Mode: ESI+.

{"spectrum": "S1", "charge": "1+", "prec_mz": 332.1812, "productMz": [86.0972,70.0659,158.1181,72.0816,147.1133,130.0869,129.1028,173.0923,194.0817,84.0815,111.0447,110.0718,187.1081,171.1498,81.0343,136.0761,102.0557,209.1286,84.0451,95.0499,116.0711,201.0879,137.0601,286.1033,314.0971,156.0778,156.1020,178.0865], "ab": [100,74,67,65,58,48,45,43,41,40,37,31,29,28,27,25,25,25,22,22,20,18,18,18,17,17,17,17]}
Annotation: Ion formula probably C14H26N3O6+. Eluted at 6.5 min.
Ranked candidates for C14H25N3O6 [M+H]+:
- 0.19 Ala-Glu-Ile, CCC(C)C(NC(=O)C(CCC(=O)O)NC(=O)C(C)N)C(=O)O
- 0.07 Glu-Ala-Ile, CCC(C)C(NC(=O)C(C)NC(=O)C(N)CCC(=O)O)C(=O)O
- 0.05 Ile-Glu-Ala, CCC(C)C(N)C(=O)NC(CCC(=O)O)C(=O)NC(C)C(=O)O
- 0.04 Glu-Ala-Leu, CC(C)CC(NC(=O)C(C)NC(=O)C(N)CCC(=O)O)C(=O)O
- 0.65 none of these
Peaks:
- 209.1286 C11H17N2O2+
- 201.0879 C8H13N2O4+
- 187.1081 C8H15N2O3+
- 178.0865 C10H12NO2+
- 173.0923 C7H13N2O3+
- 171.1498 C9H19N2O+
- 158.1181 C8H16NO2+
- 156.1020 C8H14NO2+
- 156.0778 C6H10N3O2+
- 147.1133 C6H15N2O2+
- 137.0601 C8H9O2+
- 136.0761 C8H10NO+
- 130.0869 C6H12NO2+
- 129.1028 C6H13N2O+
- 116.0711 C5H10NO2+
- 111.0447 C6H7O2+
- 110.0718 C5H8N3+
- 102.0557 C4H8NO2+
- 95.0499 C6H7O+
- 86.0972 C5H12N+
- 84.0815 C5H10N+
- 84.0451 C4H6NO+
- 81.0343 C5H5O+
- 72.0816 C4H10N+
- 70.0659 C4H8N+

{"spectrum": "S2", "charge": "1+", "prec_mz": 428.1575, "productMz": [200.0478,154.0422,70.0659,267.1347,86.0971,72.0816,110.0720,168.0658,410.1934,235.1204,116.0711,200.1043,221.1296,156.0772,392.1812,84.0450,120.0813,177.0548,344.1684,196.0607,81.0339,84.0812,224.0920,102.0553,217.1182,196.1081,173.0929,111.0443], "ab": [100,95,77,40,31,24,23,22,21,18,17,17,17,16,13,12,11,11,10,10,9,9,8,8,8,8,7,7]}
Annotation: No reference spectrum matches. Formula: undetermined. By mass alone: 173.0929 C7H13N2O3+, 168.0658 C8H10NO3+, 156.0772 C6H10N3O2+, 120.0813 C8H10N+, 116.0711 C5H10NO2+, 111.0443 C6H7O2+, 110.0720 C5H8N3+, 102.0553 C4H8NO2+, 86.0971 C5H12N+, 84.0812 C5H10N+, 84.0450 C4H6NO+, 81.0339 C5H5O+, 72.0816 C4H10N+, 70.0659 C4H8N+. Commonly read as 110.0720 (histidine immonium), 86.0971 (leucine or isoleucine immonium), 70.0659 (proline immonium), though other structures fit. Eluted at 6.6 min.

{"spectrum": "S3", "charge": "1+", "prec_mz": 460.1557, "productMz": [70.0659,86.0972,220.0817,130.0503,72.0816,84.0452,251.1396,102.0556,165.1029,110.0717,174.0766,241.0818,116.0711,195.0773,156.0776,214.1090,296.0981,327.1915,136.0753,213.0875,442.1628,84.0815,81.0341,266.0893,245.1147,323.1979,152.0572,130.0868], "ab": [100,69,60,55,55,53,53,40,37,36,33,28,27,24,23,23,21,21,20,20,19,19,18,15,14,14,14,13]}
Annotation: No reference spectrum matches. Formula: undetermined. By mass alone: 165.1029 C9H13N2O+, 156.0776 C6H10N3O2+, 130.0868 C6H12NO2+, 130.0503 C5H8NO3+, 116.0711 C5H10NO2+, 110.0717 C5H8N3+, 102.0556 C4H8NO2+, 86.0972 C5H12N+, 84.0815 C5H10N+, 84.0452 C4H6NO+, 81.0341 C5H5O+, 72.0816 C4H10N+, 70.0659 C4H8N+. Commonly read as 110.0717 (histidine immonium), 86.0972 (leucine or isoleucine immonium), 84.0815 (lysine or pipecolate immonium), though other structures fit. Eluted at 6.4 min.

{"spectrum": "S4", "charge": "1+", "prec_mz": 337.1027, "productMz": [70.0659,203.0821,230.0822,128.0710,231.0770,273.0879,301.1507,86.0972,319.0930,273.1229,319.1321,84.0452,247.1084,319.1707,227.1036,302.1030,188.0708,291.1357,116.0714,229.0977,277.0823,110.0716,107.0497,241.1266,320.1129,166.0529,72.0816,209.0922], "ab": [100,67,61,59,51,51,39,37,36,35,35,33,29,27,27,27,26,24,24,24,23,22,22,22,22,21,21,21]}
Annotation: Ion formula probably C15H17N2O7+. Eluted at 6.5 min.
Peaks:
- 319.0930 C15H15N2O6+ (H2O lost)
- 277.0823 C13H13N2O5+ (C2H4O2 lost)
- 273.0879 C14H13N2O4+ (CH2O2 + H2O lost)
- 247.1084 C13H15N2O3+ (C2H2O4 lost)
- 231.0770 C12H11N2O3+
- 230.0822 C13H12NO3+
- 229.0977 C13H13N2O2+
- 209.0922 C10H13N2O3+
- 203.0821 C11H11N2O2+
- 188.0708 C11H10NO2+
- 166.0529 C11H6N2+•
- 128.0710 C6H10NO2+
- 116.0714 C5H10NO2+
- 107.0497 C7H7O+
- 86.0972 C5H12N+
- 84.0452 C4H6NO+
- 72.0816 C4H10N+
- 70.0659 C4H8N+

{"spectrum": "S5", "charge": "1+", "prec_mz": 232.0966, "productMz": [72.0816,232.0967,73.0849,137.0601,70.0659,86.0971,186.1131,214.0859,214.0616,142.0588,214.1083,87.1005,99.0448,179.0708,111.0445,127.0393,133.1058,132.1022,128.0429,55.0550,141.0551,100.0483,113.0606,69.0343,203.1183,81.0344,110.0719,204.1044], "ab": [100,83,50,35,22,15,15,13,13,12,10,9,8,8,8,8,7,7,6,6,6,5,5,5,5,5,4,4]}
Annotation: Ion formula probably C13H14NO3+. Eluted at 6.4 min.

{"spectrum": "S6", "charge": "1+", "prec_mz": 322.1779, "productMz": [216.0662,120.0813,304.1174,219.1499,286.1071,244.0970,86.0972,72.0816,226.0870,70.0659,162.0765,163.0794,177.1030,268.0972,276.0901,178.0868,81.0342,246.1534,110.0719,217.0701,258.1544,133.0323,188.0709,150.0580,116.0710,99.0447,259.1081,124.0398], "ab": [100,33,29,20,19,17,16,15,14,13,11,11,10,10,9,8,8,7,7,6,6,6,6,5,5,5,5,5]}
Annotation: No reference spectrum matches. Formula: undetermined. By mass alone: 162.0765 C6H12NO4+, 124.0398 C6H6NO2+, 120.0813 C8H10N+, 116.0710 C5H10NO2+, 110.0719 C5H8N3+, 99.0447 C5H7O2+, 86.0972 C5H12N+, 81.0342 C5H5O+, 72.0816 C4H10N+, 70.0659 C4H8N+. Commonly read as 120.0813 (phenylalanine immonium), 86.0972 (leucine or isoleucine immonium), though other structures fit. Eluted at 6.4 min.

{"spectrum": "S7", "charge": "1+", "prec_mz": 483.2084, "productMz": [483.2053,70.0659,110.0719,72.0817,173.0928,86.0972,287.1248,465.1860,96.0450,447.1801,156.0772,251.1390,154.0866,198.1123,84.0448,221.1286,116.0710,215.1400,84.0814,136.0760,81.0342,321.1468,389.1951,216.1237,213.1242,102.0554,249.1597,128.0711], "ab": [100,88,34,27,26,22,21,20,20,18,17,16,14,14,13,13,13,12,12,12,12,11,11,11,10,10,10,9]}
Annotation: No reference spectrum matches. Formula: undetermined. By mass alone: 173.0928 C7H13N2O3+, 156.0772 C6H10N3O2+, 154.0866 C8H12NO2+, 136.0760 C8H10NO+, 128.0711 C6H10NO2+, 116.0710 C5H10NO2+, 110.0719 C5H8N3+, 102.0554 C4H8NO2+, 96.0450 C5H6NO+, 86.0972 C5H12N+, 84.0814 C5H10N+, 84.0448 C4H6NO+, 81.0342 C5H5O+, 70.0659 C4H8N+. Commonly read as 110.0719 (histidine immonium), 86.0972 (leucine or isoleucine immonium), 84.0448 (glutamate or glutamine fragment), though other structures fit. Eluted at 6.4 min.

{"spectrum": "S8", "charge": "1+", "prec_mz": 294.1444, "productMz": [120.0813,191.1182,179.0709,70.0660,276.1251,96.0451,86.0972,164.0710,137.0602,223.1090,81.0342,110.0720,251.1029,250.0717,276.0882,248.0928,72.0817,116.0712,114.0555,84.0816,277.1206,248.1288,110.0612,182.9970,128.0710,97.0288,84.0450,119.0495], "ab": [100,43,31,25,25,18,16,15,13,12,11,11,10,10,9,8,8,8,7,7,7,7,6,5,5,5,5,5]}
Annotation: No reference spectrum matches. Candidate ion formulas, none certain: C14H20N3O4+ (77% of fragment height). The first would be C14H19N3O4 as [M+H]+. Assuming C14H20N3O4+: fragments: 251.1029 C12H15N2O4+, 248.0928 C13H14NO4+, 223.1090 C11H15N2O3+, 191.1182 C11H15N2O+, 179.0709 C10H11O3+, 164.0710 C9H10NO2+, 137.0602 C8H9O2+, 128.0710 C6H10NO2+, 120.0813 C8H10N+, 119.0495 C8H7O+, 116.0712 C5H10NO2+, 114.0555 C5H8NO2+, 110.0720 C5H8N3+, 110.0612 C6H8NO+, 97.0288 C5H5O2+, 96.0451 C5H6NO+, 86.0972 C5H12N+, 84.0816 C5H10N+, 84.0450 C4H6NO+, 81.0342 C5H5O+, 72.0817 C4H10N+, 70.0660 C4H8N+. Eluted at 6.4 min.

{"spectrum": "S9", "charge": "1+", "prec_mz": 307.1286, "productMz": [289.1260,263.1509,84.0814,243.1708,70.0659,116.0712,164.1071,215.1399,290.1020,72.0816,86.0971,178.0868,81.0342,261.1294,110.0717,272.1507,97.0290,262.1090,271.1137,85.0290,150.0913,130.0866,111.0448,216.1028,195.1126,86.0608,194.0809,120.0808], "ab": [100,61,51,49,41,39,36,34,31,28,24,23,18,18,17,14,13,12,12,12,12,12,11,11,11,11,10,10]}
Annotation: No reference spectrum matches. Formula: undetermined. Losses from the precursor: CH3NO to 262.1090, C5H7NO3 to 178.0868. By mass alone: 130.0866 C6H12NO2+, 120.0808 C8H10N+, 116.0712 C5H10NO2+, 111.0448 C6H7O2+, 110.0717 C5H8N3+, 97.0290 C5H5O2+, 86.0971 C5H12N+, 86.0608 C4H8NO+, 85.0290 C4H5O2+, 84.0814 C5H10N+, 81.0342 C5H5O+, 72.0816 C4H10N+, 70.0659 C4H8N+. Commonly read as 110.0717 (histidine immonium), 86.0971 (leucine or isoleucine immonium), 84.0814 (lysine or pipecolate immonium), though other structures fit. Eluted at 6.5 min.

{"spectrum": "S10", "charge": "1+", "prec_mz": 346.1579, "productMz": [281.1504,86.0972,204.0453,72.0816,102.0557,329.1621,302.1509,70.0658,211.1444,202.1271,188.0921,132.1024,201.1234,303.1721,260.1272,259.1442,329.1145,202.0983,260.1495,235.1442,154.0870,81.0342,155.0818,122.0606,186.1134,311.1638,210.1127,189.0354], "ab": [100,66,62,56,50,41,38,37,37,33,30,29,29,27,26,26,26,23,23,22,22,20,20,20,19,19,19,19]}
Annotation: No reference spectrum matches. Formula: undetermined. By mass alone: 155.0818 C7H11N2O2+, 154.0870 C8H12NO2+, 132.1024 C6H14NO2+, 122.0606 C7H8NO+, 102.0557 C4H8NO2+, 86.0972 C5H12N+, 81.0342 C5H5O+, 72.0816 C4H10N+, 70.0658 C4H8N+. Commonly read as 86.0972 (leucine or isoleucine immonium), 70.0658 (proline immonium), though other structures fit. Eluted at 6.6 min.

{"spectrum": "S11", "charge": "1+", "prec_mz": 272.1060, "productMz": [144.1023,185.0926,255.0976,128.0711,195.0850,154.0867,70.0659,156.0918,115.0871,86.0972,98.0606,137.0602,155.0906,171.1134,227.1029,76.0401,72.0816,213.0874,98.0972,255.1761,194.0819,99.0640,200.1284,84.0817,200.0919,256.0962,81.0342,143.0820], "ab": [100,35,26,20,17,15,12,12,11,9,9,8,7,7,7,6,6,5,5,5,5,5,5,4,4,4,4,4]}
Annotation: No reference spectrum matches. Candidate ion formulas, none certain: C11H18N3O3S+ (75% of fragment height). The first would be C11H17N3O3S as [M+H]+. Assuming C11H18N3O3S+: assigned ions: 200.1284 C10H18NO3+, 194.0819 C10H12NO3+, 185.0926 C8H13N2O3+, 171.1134 C8H15N2O2+, 154.0867 C8H12NO2+, 144.1023 C7H14NO2+, 137.0602 C8H9O2+, 128.0711 C6H10NO2+, 115.0871 C5H11N2O+, 98.0972 C6H12N+, 98.0606 C5H8NO+, 86.0972 C5H12N+, 84.0817 C5H10N+, 81.0342 C5H5O+, 76.0401 C2H6NO2+, 72.0816 C4H10N+, 70.0659 C4H8N+. Eluted at 6.5 min.

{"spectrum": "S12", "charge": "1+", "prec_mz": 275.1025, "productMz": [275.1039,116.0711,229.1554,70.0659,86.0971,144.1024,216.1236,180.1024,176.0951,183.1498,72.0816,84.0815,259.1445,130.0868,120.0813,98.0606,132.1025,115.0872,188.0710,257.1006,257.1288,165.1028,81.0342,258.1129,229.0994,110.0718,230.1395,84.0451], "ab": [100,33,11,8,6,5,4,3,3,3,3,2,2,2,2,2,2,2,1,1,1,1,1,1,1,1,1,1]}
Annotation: Ion formula probably C14H15N2O4+. Another ion of the same compound would help confirm this. Eluted at 6.5 min.
Peaks:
- 275.1039 C14H15N2O4+ precursor
- 188.0710 C11H10NO2+ (C3H5NO2 lost)
- 120.0813 C8H10N+
- 116.0711 C5H10NO2+
- 98.0606 C5H8NO+
- 84.0815 C5H10N+
- 72.0816 C4H10N+
- 70.0659 C4H8N+

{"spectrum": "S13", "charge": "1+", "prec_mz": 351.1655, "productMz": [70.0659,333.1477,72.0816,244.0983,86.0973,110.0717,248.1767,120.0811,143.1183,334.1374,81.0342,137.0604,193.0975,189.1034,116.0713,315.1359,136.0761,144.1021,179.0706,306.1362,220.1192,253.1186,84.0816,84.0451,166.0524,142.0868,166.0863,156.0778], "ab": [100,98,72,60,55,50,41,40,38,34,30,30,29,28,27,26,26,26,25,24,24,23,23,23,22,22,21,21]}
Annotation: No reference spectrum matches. Formula: undetermined. By mass alone: 156.0778 C6H10N3O2+, 144.1021 C7H14NO2+, 143.1183 C7H15N2O+, 142.0868 C7H12NO2+, 137.0604 C8H9O2+, 136.0761 C8H10NO+, 120.0811 C8H10N+, 116.0713 C5H10NO2+, 110.0717 C5H8N3+, 86.0973 C5H12N+, 84.0816 C5H10N+, 84.0451 C4H6NO+, 81.0342 C5H5O+, 72.0816 C4H10N+, 70.0659 C4H8N+. Commonly read as 136.0761 (tyrosine immonium), 120.0811 (phenylalanine immonium), 110.0717 (histidine immonium), though other structures fit. Eluted at 6.4 min.

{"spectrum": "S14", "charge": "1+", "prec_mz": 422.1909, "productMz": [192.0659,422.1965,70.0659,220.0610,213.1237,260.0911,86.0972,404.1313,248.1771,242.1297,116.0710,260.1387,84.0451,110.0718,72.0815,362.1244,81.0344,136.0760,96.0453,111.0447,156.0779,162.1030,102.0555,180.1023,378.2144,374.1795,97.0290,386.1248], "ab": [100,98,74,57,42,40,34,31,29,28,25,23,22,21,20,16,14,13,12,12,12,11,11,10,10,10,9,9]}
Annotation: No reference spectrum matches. Formula: undetermined. Losses from the precursor: C6H10O5 to 260.1387, C6H12O6 to 242.1297. By mass alone: 162.1030 C9H12N3+, 156.0779 C6H10N3O2+, 136.0760 C8H10NO+, 116.0710 C5H10NO2+, 111.0447 C6H7O2+, 110.0718 C5H8N3+, 102.0555 C4H8NO2+, 97.0290 C5H5O2+, 96.0453 C5H6NO+, 86.0972 C5H12N+, 84.0451 C4H6NO+, 72.0815 C4H10N+, 70.0659 C4H8N+. Commonly read as 110.0718 (histidine immonium), 86.0972 (leucine or isoleucine immonium), 84.0451 (glutamate or glutamine fragment), though other structures fit. Eluted at 6.5 min.

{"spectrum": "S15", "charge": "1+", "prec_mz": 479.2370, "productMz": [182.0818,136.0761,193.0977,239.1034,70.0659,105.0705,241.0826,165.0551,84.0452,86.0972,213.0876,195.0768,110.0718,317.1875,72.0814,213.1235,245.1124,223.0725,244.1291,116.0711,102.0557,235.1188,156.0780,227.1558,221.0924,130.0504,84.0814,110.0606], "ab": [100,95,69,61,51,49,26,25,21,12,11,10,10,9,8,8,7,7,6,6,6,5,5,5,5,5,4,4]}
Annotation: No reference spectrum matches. Formula: undetermined. By mass alone: 136.0761 C8H10NO+, 116.0711 C5H10NO2+, 110.0718 C5H8N3+, 105.0705 C8H9+, 102.0557 C4H8NO2+, 86.0972 C5H12N+, 84.0452 C4H6NO+, 72.0814 C4H10N+, 70.0659 C4H8N+. Commonly read as 136.0761 (tyrosine immonium), 84.0452 (glutamate or glutamine fragment), 70.0659 (proline immonium), though other structures fit. Eluted at 6.6 min.

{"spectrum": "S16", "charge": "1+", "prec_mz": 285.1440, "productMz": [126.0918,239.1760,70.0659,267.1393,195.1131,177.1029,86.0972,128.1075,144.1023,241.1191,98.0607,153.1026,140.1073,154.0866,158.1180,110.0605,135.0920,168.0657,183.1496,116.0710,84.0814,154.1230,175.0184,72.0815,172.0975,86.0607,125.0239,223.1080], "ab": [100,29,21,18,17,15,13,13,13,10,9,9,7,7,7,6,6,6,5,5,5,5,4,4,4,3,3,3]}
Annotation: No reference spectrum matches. Candidate ion formulas, none certain: C13H21N2O5+ (87% of fragment height). The first would be C13H20N2O5 as [M+H]+. Assuming C13H21N2O5+: main product ions: 241.1191 C11H17N2O4+, 195.1131 C10H15N2O2+, 183.1496 C10H19N2O+, 177.1029 C10H13N2O+, 168.0657 C8H10NO3+, 158.1180 C8H16NO2+, 154.1230 C9H16NO+, 154.0866 C8H12NO2+, 153.1026 C8H13N2O+, 144.1023 C7H14NO2+, 140.1073 C8H14NO+, 135.0920 C8H11N2+, 128.1075 C7H14NO+, 126.0918 C7H12NO+, 116.0710 C5H10NO2+, 110.0605 C6H8NO+, 98.0607 C5H8NO+, 86.0972 C5H12N+, 84.0814 C5H10N+, 72.0815 C4H10N+, 70.0659 C4H8N+. Eluted at 6.6 min.

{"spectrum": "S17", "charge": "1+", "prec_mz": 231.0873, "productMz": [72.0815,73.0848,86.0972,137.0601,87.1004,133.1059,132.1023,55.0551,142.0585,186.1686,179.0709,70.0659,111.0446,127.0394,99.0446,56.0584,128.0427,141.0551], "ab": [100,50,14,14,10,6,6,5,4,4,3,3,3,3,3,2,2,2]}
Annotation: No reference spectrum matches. Formula: undetermined. By mass alone: 72.0815 C4H10N+. Eluted at 6.4 min.

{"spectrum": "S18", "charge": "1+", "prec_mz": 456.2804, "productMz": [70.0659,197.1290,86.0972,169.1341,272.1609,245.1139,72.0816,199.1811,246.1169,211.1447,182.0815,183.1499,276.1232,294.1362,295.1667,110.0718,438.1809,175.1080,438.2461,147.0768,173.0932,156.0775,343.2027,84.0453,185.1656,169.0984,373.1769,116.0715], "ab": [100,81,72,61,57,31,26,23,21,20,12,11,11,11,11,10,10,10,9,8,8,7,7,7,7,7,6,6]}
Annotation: Ion formula probably C21H38N5O6+. Eluted at 6.6 min.
Peaks:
- 343.2027 C20H27N2O3+
- 295.1667 C15H23N2O4+
- 272.1609 C12H22N3O4+
- 246.1169 C17H14N2+•
- 245.1139 C10H17N2O5+
- 211.1447 C11H19N2O2+
- 199.1811 C11H23N2O+
- 197.1290 C10H17N2O2+
- 185.1656 C10H21N2O+
- 183.1499 C10H19N2O+
- 182.0815 C9H12NO3+
- 175.1080 C7H15N2O3+
- 173.0932 C7H13N2O3+
- 169.1341 C9H17N2O+
- 169.0984 C8H13N2O2+
- 156.0775 C6H10N3O2+
- 147.0768 C5H11N2O3+
- 116.0715 C5H10NO2+
- 110.0718 C5H8N3+
- 86.0972 C5H12N+
- 84.0453 C4H6NO+
- 72.0816 C4H10N+
- 70.0659 C4H8N+

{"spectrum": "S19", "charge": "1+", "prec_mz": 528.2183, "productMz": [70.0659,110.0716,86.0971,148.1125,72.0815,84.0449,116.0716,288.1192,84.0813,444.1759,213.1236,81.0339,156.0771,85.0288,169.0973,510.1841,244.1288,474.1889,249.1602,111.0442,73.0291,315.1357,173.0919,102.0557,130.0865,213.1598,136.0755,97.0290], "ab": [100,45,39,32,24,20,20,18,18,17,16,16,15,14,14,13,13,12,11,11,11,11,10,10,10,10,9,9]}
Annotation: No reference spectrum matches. Formula: undetermined. Losses from the precursor: 3 H2O to 474.1889. By mass alone: 156.0771 C6H10N3O2+, 148.1125 C10H14N+, 130.0865 C6H12NO2+, 116.0716 C5H10NO2+, 111.0442 C6H7O2+, 110.0716 C5H8N3+, 102.0557 C4H8NO2+, 97.0290 C5H5O2+, 86.0971 C5H12N+, 85.0288 C4H5O2+, 84.0813 C5H10N+, 84.0449 C4H6NO+, 81.0339 C5H5O+, 73.0291 C3H5O2+, 72.0815 C4H10N+, 70.0659 C4H8N+. Commonly read as 110.0716 (histidine immonium), 86.0971 (leucine or isoleucine immonium), 84.0813 (lysine or pipecolate immonium), though other structures fit. Eluted at 6.5 min.

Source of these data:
Source given for the study: cereal vinegar sediment (food)
Acquired on: Q Exactive HF-X
Extract: 80% methanol
Method: positive mode, HSS T3, Q Exactive HF-X
Material: cereal vinegar sediment
Study: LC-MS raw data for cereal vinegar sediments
Tags: cereal vinegar sediment, LC-MS
